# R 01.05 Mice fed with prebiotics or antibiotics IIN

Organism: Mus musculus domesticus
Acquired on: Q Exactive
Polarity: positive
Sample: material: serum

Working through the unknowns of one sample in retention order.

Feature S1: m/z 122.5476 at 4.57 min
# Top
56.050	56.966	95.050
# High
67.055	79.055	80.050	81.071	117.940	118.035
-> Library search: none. Formula: undetermined.

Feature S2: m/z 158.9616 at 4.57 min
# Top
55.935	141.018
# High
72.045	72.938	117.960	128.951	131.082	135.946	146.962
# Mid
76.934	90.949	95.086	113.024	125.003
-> Likely iron adduct ion: FeC3H5NO3+. (p = 0.97)

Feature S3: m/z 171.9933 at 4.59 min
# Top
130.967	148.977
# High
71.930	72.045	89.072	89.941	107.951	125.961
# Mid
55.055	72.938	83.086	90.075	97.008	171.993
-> Likely iron adduct ion: FeC4H8N2O2+. (p = 0.90)

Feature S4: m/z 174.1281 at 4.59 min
# Top
174.128 [C12H16N+ (precursor)]
# High
132.081 [C9H10N+ (loss of C3H6)]
# Mid
69.001	118.066 [C8H8N+ (loss of C4H8)]	145.089 [C10H11N+•]	146.082	159.104 [C11H13N+•]
# Low
57.071 [C4H9+ (loss of C8H7N)]	72.081 [C4H10N+ (loss of C8H6)]	102.056	127.030	144.081 [C10H10N+ (loss of C2H6)]
-> Likely 2,2,4-Trimethyl-1,2-dihydroquinoline, CC1=CC(C)(C)Nc2ccccc21 (C12H15N, [M+H]+). (p = 0.80).
Structure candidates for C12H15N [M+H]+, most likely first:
- 2,2,4-Trimethyl-1,2-dihydroquinoline, CC1=CC(C)(C)Nc2ccccc21, p=0.80
- other, p=0.20

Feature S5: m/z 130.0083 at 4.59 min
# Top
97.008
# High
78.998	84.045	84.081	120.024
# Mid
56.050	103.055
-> Likely aluminium adduct ion: AlC3H5NO3+. (p = 0.52)

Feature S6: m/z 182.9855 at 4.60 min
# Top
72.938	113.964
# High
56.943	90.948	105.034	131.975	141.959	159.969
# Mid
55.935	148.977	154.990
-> Reads as inorganic or metal-containing ion. (p = 0.80)

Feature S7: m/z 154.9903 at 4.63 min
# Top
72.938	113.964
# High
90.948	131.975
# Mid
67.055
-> Reads as inorganic or metal-containing ion. (p = 0.80)

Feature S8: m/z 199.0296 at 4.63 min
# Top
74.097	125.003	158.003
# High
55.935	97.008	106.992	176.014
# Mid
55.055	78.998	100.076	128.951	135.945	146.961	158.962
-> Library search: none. Formula: undetermined.

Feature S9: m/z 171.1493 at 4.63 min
# Top
72.045 [C3H6NO+ (loss of C6H13N)]	89.072 [C3H9N2O+ (loss of C6H10)]	97.008	171.149 [C9H19N2O+ (precursor)]
# High
55.055 [C4H7+ (loss of C5H12N2O)]	83.086 [C6H11+ (loss of C3H8N2O)]	120.024	130.008	148.019	148.977
# Mid
72.082 [C4H10N+ (loss of C5H9NO)]	78.998	125.961	130.967
-> Likely formula C9H18N2O ([M+H]+, ion C9H19N2O+). (p = 0.78).
Structure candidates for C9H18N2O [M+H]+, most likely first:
- 3-Cyclohexyl-1,1-dimethylurea, CN(C)C(=O)NC1CCCCC1, p=0.43
- other, p=0.57

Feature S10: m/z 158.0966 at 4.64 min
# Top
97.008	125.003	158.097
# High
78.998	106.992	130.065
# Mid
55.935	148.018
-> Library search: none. Formula: undetermined. Losses from the precursor: C2H4 to 130.065.

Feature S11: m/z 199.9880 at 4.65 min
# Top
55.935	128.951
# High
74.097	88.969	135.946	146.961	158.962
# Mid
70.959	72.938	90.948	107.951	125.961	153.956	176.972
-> Reads as inorganic or metal-containing ion. (p = 0.80)

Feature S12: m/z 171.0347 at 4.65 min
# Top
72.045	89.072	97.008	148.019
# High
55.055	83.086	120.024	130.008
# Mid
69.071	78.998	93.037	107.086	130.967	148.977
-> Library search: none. Formula: undetermined.

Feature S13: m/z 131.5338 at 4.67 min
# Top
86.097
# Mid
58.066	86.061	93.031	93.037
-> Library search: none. Formula: undetermined.

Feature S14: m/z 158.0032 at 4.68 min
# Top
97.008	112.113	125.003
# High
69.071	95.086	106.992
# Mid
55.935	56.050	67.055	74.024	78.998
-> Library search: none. Formula: undetermined.

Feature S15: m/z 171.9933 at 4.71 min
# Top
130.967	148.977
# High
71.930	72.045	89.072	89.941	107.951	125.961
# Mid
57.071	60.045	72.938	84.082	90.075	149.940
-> Reads as inorganic or metal-containing ion. (p = 0.80)
